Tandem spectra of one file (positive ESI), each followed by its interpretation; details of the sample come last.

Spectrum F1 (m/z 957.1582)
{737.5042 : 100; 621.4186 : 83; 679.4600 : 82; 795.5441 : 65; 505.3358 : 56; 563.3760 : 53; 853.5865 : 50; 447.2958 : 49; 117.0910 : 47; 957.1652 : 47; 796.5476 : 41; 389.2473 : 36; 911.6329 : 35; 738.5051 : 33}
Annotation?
Fragments with one fitting formula: 117.0910 C6H13O2+. Retention 9.8 min.

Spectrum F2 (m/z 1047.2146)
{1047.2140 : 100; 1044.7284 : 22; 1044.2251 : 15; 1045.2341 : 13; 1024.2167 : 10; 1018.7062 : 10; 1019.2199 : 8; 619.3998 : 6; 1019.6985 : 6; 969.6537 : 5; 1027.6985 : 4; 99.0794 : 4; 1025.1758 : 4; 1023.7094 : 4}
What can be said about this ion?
Neutral losses: CO to 1019.2199. Retention 10.4 min.

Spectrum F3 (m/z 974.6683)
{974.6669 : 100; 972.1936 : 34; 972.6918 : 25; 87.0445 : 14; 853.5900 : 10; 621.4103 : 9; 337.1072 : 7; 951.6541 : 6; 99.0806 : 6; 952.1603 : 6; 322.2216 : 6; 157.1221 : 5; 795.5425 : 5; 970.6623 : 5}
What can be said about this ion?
Fragments with one fitting formula: 99.0806 C6H11O+, 87.0445 C4H7O2+. Retention 9.9 min.

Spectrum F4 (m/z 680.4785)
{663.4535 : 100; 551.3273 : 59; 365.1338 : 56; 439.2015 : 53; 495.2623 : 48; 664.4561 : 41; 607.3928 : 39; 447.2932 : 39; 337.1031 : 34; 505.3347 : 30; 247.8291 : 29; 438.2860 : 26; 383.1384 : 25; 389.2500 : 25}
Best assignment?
[M+NH4]+ of C42H63O4P, probably Tris(2,4-di-tert-butylphenyl)phosphate, CC(C)(C)c1ccc(OP(=O)(Oc2ccc(C(C)(C)C)cc2C(C)(C)C)Oc2ccc(C(C)(C)C)cc2C(C)(C)C)c(C(C)(C)C)c1. Retention 10.3 min.

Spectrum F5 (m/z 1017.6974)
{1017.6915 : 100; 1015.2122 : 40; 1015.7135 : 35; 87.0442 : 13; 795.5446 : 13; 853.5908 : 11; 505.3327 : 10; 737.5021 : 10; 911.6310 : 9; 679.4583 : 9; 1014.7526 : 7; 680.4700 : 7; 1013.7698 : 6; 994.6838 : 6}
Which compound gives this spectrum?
Fragments with one fitting formula: 87.0442 C4H7O2+. Retention 10.2 min.

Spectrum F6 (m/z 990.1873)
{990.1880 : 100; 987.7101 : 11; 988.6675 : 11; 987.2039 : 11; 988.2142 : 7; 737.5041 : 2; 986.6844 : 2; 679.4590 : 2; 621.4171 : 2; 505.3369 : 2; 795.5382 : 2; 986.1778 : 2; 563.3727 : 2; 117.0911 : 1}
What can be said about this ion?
Fragments with one fitting formula: 117.0911 C6H13O2+. Retention 10.1 min.

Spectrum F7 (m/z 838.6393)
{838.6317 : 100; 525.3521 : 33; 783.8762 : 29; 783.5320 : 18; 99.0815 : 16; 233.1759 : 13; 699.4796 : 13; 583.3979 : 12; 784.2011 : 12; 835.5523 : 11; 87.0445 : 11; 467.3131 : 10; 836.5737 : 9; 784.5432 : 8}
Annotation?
Tentative composition C46H89NNaO10+. Another ion of the same compound would help confirm this. Retention 9.9 min.

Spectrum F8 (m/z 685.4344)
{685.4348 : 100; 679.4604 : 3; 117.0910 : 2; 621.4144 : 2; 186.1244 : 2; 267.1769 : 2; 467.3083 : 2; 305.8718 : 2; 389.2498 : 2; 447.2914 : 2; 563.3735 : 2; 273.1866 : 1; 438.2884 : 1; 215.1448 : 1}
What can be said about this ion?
Tentative composition C42H63NaO4P+. Another ion of the same compound would help confirm this. Retention 10.3 min.

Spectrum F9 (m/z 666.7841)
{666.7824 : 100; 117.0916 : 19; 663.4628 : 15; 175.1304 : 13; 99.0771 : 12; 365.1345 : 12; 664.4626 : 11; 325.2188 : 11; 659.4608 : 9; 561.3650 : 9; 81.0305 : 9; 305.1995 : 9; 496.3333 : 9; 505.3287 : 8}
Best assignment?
Likely inorganic or metal-containing ion. This scan alone may not settle the call. (p = 0.71). Retention 9.9 min.

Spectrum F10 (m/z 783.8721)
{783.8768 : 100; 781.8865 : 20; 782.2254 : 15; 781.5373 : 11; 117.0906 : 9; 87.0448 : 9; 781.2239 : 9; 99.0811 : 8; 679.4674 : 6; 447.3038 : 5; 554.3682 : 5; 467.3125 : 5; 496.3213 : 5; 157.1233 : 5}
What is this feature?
Fragments with one fitting formula: 99.0811 C6H11O+, 87.0448 C4H7O2+. Retention 9.8 min.

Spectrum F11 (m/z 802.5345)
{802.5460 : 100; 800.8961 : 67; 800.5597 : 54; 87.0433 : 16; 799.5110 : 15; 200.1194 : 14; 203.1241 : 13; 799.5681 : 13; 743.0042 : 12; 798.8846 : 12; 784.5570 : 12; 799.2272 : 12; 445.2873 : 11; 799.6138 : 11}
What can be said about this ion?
Fragments with one fitting formula: 87.0433 C4H7O2+. Retention 10.1 min.

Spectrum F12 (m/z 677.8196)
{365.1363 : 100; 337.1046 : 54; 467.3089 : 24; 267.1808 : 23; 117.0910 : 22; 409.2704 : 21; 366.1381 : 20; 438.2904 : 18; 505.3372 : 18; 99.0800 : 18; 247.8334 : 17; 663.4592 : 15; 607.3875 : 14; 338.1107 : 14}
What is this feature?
Fragments with one fitting formula: 117.0910 C6H13O2+. Retention 10.4 min.

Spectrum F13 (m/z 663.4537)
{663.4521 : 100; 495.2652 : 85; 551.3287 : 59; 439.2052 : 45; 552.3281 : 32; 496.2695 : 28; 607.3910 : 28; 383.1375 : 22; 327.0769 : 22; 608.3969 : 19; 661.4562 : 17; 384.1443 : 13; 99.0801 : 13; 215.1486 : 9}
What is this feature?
[M+H]+ of C42H63O4P, probably Tris(2,4-di-tert-butylphenyl)phosphate, CC(C)(C)c1ccc(OP(=O)(Oc2ccc(C(C)(C)C)cc2C(C)(C)C)Oc2ccc(C(C)(C)C)cc2C(C)(C)C)c(C(C)(C)C)c1. Likely class: Organic phosphoric acids and derivatives. (p = 0.80). Retention 10.3 min.
Peaks: 99.0801: C6H11O+ | 327.0769: C18H16O4P+ | 439.2052: C26H32O4P+ | 495.2652: C30H40O4P+ loss of C12H24 | 551.3287: C34H48O4P+ loss of C8H16 | 607.3910: C38H56O4P+ loss of C4H8 | 608.3969: C38H57O4P+• | 663.4521: C42H64O4P+ precursor
Structure candidates for C42H63O4P [M+H]+, most likely first: 0.80 Tris(2,4-di-tert-butylphenyl)phosphate, CC(C)(C)c1ccc(OP(=O)(Oc2ccc(C(C)(C)C)cc2C(C)(C)C)Oc2ccc(C(C)(C)C)cc2C(C)(C)C)c(C(C)(C)C)c1 | 0.20 other

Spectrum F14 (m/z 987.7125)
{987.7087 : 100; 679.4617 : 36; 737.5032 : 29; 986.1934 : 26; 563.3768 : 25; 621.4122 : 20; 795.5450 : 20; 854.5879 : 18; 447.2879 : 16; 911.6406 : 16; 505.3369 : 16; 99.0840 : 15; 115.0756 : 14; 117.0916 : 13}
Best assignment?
Fragments with one fitting formula: 117.0916 C6H13O2+, 115.0756 C6H11O2+. Retention 10.0 min.

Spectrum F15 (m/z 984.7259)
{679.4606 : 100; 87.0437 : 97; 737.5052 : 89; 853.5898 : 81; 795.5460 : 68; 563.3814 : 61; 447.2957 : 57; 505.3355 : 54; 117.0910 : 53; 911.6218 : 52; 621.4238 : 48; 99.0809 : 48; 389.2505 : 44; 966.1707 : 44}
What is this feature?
Fragments with one fitting formula: 117.0910 C6H13O2+, 99.0809 C6H11O+, 87.0437 C4H7O2+. Retention 10.1 min.

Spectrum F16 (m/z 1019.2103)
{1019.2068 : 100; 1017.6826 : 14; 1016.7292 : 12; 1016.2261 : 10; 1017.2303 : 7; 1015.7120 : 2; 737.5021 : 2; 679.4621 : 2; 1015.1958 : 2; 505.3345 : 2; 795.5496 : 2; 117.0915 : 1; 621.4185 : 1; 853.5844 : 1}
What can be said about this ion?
Fragments with one fitting formula: 117.0915 C6H13O2+. Retention 10.3 min.

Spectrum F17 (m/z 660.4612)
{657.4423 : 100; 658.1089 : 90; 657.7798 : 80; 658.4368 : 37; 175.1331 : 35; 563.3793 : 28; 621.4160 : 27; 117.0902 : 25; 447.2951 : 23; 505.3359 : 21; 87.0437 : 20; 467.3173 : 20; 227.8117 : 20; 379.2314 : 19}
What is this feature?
Fragments with one fitting formula: 87.0437 C4H7O2+. Retention 9.9 min.

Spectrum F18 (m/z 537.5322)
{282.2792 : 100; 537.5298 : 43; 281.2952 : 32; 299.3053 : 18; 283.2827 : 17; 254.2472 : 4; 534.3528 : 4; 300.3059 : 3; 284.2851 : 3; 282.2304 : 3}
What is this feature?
Tentatively N-[2-(hexadecanoylamino)ethyl]hexadecanamide, CCCCCCCCCCCCCCCC(=O)NCCNC(=O)CCCCCCCCCCCCCCC or a related isomer (C34H68N2O2, [M+H]+). Likely class: Fatty Acyls. (p = 0.66). Retention 10.4 min.
Peaks: 281.2952: C18H37N2+ | 282.2792: C18H36NO+ | 299.3053: C18H39N2O+ | 537.5298: C34H69N2O2+ precursor
Structure candidates for C34H68N2O2 [M+H]+, most likely first: 0.66 N-[2-(hexadecanoylamino)ethyl]hexadecanamide, CCCCCCCCCCCCCCCC(=O)NCCNC(=O)CCCCCCCCCCCCCCC | 0.34 other

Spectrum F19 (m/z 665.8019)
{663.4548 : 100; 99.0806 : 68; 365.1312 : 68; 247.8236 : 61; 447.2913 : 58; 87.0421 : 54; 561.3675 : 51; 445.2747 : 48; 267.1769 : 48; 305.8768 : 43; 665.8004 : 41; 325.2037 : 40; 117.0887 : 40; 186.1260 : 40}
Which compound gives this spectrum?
Likely inorganic or metal-containing ion. This scan alone may not settle the call. (p = 0.76). Retention 9.9 min.

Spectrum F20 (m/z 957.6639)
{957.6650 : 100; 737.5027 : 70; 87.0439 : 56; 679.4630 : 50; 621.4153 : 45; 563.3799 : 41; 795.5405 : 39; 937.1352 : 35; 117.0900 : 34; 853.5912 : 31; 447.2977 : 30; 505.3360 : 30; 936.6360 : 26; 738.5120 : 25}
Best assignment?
Fragments with one fitting formula: 87.0439 C4H7O2+. Retention 9.9 min.

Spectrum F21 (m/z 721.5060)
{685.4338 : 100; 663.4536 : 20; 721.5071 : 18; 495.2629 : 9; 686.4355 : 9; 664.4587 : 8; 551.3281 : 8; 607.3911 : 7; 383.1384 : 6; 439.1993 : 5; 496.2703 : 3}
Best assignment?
Tentative composition C44H70N2O4P+. Another ion of the same compound would help confirm this. Some main peaks are unassigned, so the spectrum may be mixed. Retention 10.3 min.

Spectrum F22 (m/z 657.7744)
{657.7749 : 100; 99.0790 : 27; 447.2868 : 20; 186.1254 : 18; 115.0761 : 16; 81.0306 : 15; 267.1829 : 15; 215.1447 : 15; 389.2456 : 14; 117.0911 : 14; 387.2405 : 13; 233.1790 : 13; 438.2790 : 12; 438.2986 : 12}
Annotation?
Fragments with one fitting formula: 117.0911 C6H13O2+, 115.0761 C6H11O2+. Retention 9.9 min.

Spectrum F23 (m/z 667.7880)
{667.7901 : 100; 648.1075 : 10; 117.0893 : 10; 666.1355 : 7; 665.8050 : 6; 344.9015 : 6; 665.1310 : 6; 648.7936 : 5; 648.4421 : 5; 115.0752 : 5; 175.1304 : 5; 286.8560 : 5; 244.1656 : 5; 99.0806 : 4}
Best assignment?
Likely inorganic or metal-containing ion. This scan alone may not settle the call. (p = 0.77). Retention 9.9 min.

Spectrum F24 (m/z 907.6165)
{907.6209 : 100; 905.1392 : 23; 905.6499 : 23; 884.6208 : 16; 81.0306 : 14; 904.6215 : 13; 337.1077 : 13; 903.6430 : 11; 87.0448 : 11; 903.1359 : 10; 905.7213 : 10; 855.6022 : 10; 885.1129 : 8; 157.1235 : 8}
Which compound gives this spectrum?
Fragments with one fitting formula: 87.0448 C4H7O2+. Retention 10.2 min.

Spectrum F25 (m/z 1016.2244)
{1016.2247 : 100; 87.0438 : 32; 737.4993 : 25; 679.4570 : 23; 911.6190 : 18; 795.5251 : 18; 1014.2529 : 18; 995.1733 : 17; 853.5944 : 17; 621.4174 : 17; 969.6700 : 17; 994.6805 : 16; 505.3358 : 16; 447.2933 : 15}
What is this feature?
Fragments with one fitting formula: 87.0438 C4H7O2+. Retention 10.2 min.

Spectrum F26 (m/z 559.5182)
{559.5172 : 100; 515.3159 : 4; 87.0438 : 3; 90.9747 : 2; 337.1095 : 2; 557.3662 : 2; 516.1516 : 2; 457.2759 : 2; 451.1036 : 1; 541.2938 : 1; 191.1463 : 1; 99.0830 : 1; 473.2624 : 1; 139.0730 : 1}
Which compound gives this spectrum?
Composition C34H68N2NaO2+; not identified further. Another ion of the same compound would help confirm this. Retention 10.4 min.

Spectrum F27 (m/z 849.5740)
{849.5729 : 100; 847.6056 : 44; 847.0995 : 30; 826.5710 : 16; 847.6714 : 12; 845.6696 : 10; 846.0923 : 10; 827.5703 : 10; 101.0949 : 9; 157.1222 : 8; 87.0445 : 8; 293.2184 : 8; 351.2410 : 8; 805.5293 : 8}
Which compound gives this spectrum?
Fragments with one fitting formula: 157.1222 C9H17O2+, 87.0445 C4H7O2+. Retention 9.8 min.

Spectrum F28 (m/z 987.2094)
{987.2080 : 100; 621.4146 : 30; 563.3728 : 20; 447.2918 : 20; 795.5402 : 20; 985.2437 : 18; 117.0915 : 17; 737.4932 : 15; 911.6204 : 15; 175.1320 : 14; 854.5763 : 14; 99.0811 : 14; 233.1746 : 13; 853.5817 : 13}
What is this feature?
Fragments with one fitting formula: 117.0915 C6H13O2+, 99.0811 C6H11O+. Retention 9.9 min.

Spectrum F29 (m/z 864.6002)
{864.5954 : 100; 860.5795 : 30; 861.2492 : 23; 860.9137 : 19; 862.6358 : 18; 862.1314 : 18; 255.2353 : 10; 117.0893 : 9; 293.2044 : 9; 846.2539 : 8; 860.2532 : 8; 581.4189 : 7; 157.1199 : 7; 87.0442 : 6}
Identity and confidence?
Fragments with one fitting formula: 87.0442 C4H7O2+. Retention 9.8 min.

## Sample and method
Species: Homo sapiens
Mass spectrometer: maXis
Sample metadata: material: feces
Project: Danone fermentation study
Tags: fecal, fermentation, fermented foods
